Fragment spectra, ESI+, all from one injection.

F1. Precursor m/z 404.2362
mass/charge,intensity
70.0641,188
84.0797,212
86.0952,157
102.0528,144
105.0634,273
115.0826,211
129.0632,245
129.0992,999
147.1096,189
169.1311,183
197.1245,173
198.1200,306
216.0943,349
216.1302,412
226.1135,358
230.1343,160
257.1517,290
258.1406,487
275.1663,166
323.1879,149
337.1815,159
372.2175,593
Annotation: Small ions: 86.0952 C5H12N+, 84.0797 C5H10N+, 70.0641 C4H8N+. Elutes at 2.7 min.

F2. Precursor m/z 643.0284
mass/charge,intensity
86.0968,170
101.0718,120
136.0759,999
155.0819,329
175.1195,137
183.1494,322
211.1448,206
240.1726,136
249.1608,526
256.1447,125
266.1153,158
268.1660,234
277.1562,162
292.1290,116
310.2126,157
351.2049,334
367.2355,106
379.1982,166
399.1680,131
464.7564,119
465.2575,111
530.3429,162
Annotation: Small ions: 101.0718 C4H9N2O+, 86.0968 C5H12N+. Elutes at 3.8 min.

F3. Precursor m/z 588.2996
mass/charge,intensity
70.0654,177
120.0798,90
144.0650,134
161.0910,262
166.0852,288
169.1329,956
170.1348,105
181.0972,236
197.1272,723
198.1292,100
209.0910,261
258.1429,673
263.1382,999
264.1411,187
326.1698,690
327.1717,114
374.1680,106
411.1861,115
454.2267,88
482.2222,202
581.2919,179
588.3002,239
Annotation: Small ions: 161.0910 C6H13N2O3+, 70.0654 C4H8N+. Elutes at 3.3 min.

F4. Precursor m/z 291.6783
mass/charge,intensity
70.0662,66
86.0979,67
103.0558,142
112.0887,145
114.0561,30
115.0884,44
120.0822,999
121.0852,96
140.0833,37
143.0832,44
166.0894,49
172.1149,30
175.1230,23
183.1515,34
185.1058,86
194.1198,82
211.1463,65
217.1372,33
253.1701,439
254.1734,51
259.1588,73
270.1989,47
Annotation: Small ions: 86.0979 C5H12N+, 70.0662 C4H8N+. Elutes at 3.6 min.

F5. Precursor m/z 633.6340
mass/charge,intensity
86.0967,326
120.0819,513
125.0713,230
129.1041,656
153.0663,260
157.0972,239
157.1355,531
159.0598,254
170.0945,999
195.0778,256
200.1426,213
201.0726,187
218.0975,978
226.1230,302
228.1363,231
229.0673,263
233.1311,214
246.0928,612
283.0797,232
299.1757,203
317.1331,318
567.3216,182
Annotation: Small ions: 86.0967 C5H12N+. Elutes at 3.4 min.

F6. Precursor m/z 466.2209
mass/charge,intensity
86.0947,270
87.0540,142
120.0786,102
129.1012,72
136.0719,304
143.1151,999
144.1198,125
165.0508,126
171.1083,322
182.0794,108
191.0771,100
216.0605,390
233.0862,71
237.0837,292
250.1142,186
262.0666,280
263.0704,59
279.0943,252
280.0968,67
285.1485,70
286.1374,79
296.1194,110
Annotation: Tentative composition C22H32N3O8+. This ion alone may not settle the call. Elutes at 2.7 min.
Assigned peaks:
  285.1485 C18H21O3+
  262.0666 C8H12N3O7+
  216.0605 C7H10N3O5+
  165.0508 C4H9N2O5+
  136.0719 C3H10N3O3+
  87.0540 C3H7N2O+

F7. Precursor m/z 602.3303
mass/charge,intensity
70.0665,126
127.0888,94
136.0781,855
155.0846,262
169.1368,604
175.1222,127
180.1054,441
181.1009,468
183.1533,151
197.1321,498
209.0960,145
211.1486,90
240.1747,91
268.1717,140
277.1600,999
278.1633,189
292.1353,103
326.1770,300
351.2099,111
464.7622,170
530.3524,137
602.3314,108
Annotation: Small ions: 70.0665 C4H8N+. Elutes at 3.7 min.

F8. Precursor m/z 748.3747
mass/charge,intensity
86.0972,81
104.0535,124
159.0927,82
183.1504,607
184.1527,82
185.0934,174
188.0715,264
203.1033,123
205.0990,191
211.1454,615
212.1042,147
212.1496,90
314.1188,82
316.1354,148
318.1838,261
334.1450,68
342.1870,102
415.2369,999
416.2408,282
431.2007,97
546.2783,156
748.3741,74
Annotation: Tentatively CSCCC(NC(=O)C(NC(=O)C(N)C(C)O)C(C)O)C(=O)N1CCCC1C(=O)NC(CC(C)C)C(=O)NC(Cc1c[nH]c2ccccc12)C(=O)O or a related isomer (C35H53N7O9S, [M+H]+). Class: Carboxylic acids and derivatives. Elutes at 3.9 min.
Assigned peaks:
  748.3741 C35H54N7O9S+ precursor
  212.1042 C9H14N3O3+
  211.1454 C11H19N2O2+
  185.0934 C8H13N2O3+
  183.1504 C10H19N2O+
  159.0927 C10H11N2+
  104.0535 C4H10NS+
  86.0972 C5H12N+
Structure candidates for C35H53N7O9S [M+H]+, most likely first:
  0.56 CSCCC(NC(=O)C(NC(=O)C(N)C(C)O)C(C)O)C(=O)N1CCCC1C(=O)NC(CC(C)C)C(=O)NC(Cc1c[nH]c2ccccc12)C(=O)O
  0.05 CCC(C)C(NC(=O)C1CCCN1C(=O)C(CCSC)NC(=O)C(NC(=O)C(N)C(C)O)C(C)O)C(=O)NC(Cc1c[nH]c2ccccc12)C(=O)O (in silico)
  0.39 something else

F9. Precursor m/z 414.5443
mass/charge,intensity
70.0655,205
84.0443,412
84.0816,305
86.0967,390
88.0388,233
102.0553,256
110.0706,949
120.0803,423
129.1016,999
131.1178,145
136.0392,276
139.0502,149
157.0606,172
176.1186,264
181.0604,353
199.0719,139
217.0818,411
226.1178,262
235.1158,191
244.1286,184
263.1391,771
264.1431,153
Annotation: Small ions: 102.0553 C4H8NO2+, 88.0388 C3H6NO2+, 86.0967 C5H12N+, 84.0816 C5H10N+, 84.0443 C4H6NO+, 70.0655 C4H8N+. Elutes at 3.3 min.

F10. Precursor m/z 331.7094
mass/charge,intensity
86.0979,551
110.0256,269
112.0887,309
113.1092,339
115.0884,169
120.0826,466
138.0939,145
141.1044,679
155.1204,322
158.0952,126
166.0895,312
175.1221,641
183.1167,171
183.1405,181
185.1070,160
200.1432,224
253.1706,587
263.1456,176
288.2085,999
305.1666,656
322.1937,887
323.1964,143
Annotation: Small ions: 86.0979 C5H12N+. Elutes at 3.5 min.

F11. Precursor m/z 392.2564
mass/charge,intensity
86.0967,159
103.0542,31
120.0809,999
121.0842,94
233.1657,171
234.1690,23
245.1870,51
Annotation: Tentatively Phe-Leu-Ile, CCC(C)C(NC(=O)C(CC(C)C)NC(=O)C(N)Cc1ccccc1)C(=O)O or a related isomer (C21H33N3O4, [M+H]+). Elutes at 3.8 min.
Assigned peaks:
  245.1870 C12H25N2O3+
  233.1657 C14H21N2O+
  86.0967 C5H12N+

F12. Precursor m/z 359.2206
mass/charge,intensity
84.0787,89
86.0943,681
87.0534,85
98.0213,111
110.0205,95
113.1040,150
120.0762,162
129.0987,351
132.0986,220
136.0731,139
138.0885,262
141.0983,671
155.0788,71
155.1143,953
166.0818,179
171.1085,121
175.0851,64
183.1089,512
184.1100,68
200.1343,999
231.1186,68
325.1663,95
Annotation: Tentative composition C20H32NaO4+. This spectrum alone may not be enough to confirm it. Some main peaks are unassigned, so the spectrum may be mixed. Elutes at 3.1 min.

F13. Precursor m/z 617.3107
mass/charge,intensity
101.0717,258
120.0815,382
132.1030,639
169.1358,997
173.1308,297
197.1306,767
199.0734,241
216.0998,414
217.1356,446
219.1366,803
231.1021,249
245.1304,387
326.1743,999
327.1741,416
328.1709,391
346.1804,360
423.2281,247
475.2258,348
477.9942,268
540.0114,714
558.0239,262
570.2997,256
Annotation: Small ions: 132.1030 C6H14NO2+, 101.0717 C4H9N2O+. Elutes at 3.5 min.

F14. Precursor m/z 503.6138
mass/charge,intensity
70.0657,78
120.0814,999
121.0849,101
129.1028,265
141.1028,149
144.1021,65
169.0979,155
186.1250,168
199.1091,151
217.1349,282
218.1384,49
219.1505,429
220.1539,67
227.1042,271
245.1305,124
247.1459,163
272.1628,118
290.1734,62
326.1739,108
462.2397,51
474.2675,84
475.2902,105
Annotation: Small ions: 70.0657 C4H8N+. Elutes at 3.8 min.

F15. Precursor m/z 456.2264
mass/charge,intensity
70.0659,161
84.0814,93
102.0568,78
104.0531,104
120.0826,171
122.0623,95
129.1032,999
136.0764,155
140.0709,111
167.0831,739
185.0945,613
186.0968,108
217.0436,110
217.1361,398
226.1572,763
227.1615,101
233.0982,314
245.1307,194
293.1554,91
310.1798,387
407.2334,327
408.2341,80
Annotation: Small ions: 84.0814 C5H10N+, 70.0659 C4H8N+. Elutes at 3.4 min.

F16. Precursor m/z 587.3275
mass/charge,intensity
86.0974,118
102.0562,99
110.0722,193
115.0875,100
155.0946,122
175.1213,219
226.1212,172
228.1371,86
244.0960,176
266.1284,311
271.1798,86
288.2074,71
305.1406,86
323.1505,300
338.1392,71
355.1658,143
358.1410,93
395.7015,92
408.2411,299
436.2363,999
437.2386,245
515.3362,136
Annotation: Small ions: 115.0875 C5H11N2O+, 102.0562 C4H8NO2+, 86.0974 C5H12N+. Elutes at 3.6 min.

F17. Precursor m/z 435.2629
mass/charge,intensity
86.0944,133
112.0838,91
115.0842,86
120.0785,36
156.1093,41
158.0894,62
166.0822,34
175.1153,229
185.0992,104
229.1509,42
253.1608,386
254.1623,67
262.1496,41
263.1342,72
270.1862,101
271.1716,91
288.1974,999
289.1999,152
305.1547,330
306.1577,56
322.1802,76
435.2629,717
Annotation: Tentative composition C22H35N4O5+. This spectrum alone may not be enough to confirm it. Elutes at 2.8 min.
Assigned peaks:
  435.2629 C22H35N4O5+ precursor
  322.1802 C21H24NO2+
  288.1974 C18H26NO2+
  271.1716 C18H23O2+
  270.1862 C18H24NO+
  263.1342 C9H19N4O5+
  253.1608 C18H21O+

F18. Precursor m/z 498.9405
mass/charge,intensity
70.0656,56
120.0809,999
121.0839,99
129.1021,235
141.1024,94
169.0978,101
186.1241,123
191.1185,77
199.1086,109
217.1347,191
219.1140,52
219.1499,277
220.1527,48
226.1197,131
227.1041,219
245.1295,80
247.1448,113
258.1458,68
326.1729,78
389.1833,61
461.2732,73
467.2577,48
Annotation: Small ions: 70.0656 C4H8N+. Elutes at 3.8 min.

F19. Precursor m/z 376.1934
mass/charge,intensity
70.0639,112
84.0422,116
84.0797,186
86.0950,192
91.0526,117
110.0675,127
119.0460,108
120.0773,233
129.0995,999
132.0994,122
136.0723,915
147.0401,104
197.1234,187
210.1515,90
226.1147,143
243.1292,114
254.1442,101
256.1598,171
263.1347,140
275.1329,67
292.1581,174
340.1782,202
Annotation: Small ions: 84.0797 C5H10N+, 70.0639 C4H8N+. Elutes at 3.2 min.

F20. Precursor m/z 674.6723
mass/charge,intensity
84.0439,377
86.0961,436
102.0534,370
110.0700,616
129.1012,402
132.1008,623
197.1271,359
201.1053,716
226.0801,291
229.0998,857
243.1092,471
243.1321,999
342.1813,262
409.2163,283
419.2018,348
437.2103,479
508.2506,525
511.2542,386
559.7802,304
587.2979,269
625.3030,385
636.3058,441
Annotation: Small ions: 86.0961 C5H12N+. Elutes at 3.3 min.

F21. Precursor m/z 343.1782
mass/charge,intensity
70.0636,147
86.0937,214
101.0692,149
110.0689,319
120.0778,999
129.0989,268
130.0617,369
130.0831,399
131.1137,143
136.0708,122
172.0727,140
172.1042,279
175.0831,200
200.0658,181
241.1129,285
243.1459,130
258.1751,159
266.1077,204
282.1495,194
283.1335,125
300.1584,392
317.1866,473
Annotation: Tentative composition C18H23N4O3+. This spectrum alone may not be enough to confirm it. Elutes at 2.9 min.

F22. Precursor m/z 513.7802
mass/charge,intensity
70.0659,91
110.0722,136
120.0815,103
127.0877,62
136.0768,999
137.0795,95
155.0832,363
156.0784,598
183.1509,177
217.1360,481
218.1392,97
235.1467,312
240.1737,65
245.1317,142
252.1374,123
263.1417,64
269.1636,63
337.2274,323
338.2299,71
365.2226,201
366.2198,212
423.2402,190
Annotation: Small ions: 136.0768 C8H10NO+, 127.0877 C6H11N2O+, 70.0659 C4H8N+. Elutes at 3.5 min.

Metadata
Organism: Mus musculus
Instrument: impact
Sample metadata: method: C18 RP-UHPLC, Bruker Maxis Impact, positive mode LC-MS/MS
Tags: GNPS, Metabolomics, mus musculus
Accession: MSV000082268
